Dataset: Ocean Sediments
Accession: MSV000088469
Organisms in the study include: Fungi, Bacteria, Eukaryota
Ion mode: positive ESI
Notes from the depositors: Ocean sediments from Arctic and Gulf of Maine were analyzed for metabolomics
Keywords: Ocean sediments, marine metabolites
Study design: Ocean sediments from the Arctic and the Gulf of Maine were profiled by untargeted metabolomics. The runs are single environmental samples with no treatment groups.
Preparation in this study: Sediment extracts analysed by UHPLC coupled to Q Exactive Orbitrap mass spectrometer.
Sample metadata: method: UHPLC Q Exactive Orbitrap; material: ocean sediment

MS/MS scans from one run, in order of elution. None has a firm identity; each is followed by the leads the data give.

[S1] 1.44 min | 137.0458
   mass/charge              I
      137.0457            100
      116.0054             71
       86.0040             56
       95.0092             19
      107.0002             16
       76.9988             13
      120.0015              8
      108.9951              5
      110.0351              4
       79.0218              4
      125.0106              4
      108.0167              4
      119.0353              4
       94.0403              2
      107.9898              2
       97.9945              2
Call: Likely formula C5H4N4O ([M+H]+, ion C5H5N4O+). Much of the strong signal is not assigned to this ion.

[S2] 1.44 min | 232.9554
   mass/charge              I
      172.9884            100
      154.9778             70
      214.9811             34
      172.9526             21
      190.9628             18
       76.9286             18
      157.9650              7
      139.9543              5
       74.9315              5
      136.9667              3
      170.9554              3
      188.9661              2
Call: Reads as inorganic or metal-containing ion. Confidence 0.80.

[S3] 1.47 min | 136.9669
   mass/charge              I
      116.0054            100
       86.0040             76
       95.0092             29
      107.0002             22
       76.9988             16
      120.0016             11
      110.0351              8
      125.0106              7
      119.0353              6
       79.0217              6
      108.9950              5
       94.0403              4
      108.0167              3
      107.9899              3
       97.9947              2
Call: Unassigned.

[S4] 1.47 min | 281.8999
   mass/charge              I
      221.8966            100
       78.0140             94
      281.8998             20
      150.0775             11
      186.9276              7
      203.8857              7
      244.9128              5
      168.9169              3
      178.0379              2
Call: Reads as inorganic or metal-containing ion. Confidence 0.80.

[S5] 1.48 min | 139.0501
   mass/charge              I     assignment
      109.0151            100    C5H3NO2+•
       97.0515             39
      108.0168             28
      121.0398             18 C6H5N2O+ loss of H2O
      110.0463             16
      101.0057             15
      139.0499             15 C6H7N2O2+ (precursor)
       72.0563              6
      131.0074              6
      100.0099              5
       93.0452              5 C5H5N2+ loss of CH2O2
      100.9994              4
       95.0608              4
       95.0689              4
      118.0203              3
      102.0036              3
      132.0051              2
       96.0448              2
Call: Tentatively Urocanic acid, O=C(O)C=Cc1cnc[nH]1 (C6H6N2O2, [M+H]+). Confidence 0.51.
Candidates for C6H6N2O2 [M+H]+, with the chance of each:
  Urocanic acid, O=C(O)C=Cc1cnc[nH]1 (0.51)
  2-aminonicotinic acid, Nc1ncccc1C(=O)O (0.04)
  none of these (0.45)

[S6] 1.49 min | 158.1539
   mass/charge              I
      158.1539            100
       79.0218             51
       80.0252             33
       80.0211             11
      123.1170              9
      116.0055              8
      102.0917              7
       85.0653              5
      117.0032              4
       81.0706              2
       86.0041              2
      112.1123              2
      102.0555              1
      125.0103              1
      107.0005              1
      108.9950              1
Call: Likely formula C9H19NO ([M+H]+, ion C9H20NO+).

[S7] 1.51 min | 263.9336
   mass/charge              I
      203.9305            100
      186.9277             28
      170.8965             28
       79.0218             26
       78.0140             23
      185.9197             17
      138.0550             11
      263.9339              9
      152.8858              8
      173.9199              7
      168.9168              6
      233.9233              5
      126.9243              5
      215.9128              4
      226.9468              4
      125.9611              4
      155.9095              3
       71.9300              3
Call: Reads as inorganic or metal-containing ion. Confidence 0.80.

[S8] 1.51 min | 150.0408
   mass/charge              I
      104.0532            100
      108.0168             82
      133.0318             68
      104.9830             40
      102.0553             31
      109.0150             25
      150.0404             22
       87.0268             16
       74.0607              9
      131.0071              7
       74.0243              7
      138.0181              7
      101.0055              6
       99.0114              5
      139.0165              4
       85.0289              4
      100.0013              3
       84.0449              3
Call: Losses from the precursor: C2H7N to 104.9830. Small ions: 102.0553 C4H8NO2+, 74.0607 C3H8NO+, 74.0243 C2H4NO2+.

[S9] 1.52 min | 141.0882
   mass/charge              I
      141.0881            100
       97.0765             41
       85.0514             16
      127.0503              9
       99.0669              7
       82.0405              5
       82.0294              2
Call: Small ions: 99.0669 C3H7N4+, 97.0765 C5H9N2+, 82.0405 C3H4N3+.

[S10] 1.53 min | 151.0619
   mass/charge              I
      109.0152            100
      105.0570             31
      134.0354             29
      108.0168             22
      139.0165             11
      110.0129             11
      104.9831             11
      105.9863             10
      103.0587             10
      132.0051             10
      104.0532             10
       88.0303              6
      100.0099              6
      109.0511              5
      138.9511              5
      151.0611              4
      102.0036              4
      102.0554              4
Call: Losses from the precursor: NH3 to 134.0354, C3H6 to 109.0152, CH2O2 to 105.0570, CH4S to 103.0587.

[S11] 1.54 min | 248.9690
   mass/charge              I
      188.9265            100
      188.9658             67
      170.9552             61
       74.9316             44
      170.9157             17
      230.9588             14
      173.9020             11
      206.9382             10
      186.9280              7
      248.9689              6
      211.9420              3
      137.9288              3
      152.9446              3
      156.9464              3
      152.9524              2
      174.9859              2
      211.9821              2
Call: Reads as inorganic or metal-containing ion. Confidence 0.80.

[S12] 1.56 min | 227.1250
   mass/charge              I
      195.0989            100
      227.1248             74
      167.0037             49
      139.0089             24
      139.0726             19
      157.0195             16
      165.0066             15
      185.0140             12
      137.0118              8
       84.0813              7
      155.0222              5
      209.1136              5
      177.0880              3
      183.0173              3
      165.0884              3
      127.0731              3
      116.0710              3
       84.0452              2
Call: Losses from the precursor: CH4O to 195.0989.

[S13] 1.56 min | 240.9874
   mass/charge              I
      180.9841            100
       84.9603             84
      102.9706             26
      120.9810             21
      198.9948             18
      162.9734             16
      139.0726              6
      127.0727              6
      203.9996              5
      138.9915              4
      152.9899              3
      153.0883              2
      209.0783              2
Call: Reads as inorganic or metal-containing ion. Confidence 0.80.

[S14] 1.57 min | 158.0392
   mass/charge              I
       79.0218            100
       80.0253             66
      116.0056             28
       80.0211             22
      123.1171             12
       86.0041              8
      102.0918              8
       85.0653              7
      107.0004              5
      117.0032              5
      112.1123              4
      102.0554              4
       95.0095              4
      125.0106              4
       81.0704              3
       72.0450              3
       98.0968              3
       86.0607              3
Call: Small ions: 85.0653 C5H9O+.

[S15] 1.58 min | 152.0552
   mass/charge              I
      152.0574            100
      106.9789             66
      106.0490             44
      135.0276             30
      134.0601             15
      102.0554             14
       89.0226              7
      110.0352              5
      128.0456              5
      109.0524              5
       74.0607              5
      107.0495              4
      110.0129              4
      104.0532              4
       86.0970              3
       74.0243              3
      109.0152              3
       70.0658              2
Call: Losses from the precursor: CH2O2 to 106.0490. Small ions: 110.0352 C4H4N3O+, 102.0554 C4H8NO2+, 74.0607 C3H8NO+.

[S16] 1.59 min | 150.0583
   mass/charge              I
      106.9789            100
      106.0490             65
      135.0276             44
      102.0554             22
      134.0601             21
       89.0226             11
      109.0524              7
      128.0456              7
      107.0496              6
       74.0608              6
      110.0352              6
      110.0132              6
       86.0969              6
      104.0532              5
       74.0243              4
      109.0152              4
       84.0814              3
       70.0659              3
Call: Ion formula probably C5H12NO2S+. Much of the strong signal is not assigned to this ion.

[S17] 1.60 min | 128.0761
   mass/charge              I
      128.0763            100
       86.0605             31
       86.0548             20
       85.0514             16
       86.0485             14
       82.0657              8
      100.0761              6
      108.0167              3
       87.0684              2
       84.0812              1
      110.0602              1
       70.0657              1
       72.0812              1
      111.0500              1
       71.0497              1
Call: Unknown.

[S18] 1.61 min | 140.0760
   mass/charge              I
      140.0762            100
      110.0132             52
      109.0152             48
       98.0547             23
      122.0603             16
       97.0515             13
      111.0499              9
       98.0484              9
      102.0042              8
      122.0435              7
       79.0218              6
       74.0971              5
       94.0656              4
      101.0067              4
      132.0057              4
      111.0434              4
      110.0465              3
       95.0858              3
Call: Small ions: 74.0971 C4H12N+.

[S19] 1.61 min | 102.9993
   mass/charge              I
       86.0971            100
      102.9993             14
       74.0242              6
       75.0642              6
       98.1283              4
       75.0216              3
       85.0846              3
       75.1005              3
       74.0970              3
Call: No annotation.

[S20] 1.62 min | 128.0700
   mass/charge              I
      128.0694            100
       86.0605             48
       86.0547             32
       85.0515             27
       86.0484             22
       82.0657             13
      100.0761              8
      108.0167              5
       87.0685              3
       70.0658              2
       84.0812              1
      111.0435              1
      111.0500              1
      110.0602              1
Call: Losses from the precursor: CO to 100.0761, C2H2O to 86.0605, CH2O2 to 82.0657. Small ions: 100.0761 C5H10NO+, 86.0605 C4H8NO+, 82.0657 C5H8N+.

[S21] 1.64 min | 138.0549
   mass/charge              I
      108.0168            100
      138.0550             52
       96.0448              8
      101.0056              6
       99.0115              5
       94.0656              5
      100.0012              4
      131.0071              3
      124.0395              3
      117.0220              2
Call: Composition C7H8NO2+; not identified further. Much of the strong signal is not assigned to this ion.

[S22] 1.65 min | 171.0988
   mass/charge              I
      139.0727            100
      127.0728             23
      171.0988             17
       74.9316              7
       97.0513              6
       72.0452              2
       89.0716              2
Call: Likely 2-N-(methoxymethyl)-1,3,5-triazine-2,4,6-triamine, COCNc1nc(N)nc(N)n1 (C5H10N6O, [M+H]+). Likely class: Triazines. Confidence 0.71.
Candidates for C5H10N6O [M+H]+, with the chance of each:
  2-N-(methoxymethyl)-1,3,5-triazine-2,4,6-triamine, COCNc1nc(N)nc(N)n1 (0.71)
  none of these (0.29)

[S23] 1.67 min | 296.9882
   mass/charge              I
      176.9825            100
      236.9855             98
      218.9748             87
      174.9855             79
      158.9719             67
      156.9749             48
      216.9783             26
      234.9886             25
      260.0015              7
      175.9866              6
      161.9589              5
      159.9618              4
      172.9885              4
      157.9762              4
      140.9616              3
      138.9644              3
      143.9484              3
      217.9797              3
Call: Reads as inorganic or metal-containing ion. Confidence 0.80.

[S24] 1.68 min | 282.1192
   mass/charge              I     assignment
      150.0775            100      C6H8N5+
      221.8966             27
       78.0140             27
      282.1201              6 C11H16N5O4+ (precursor)
      186.9275              2
Call: Ion formula probably C11H16N5O4+. Confidence 0.85.

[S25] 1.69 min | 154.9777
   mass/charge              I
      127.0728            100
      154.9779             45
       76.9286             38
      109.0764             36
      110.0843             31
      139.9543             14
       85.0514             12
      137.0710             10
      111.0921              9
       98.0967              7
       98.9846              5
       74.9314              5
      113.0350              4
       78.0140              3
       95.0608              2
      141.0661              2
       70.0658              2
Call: No confident match or formula.
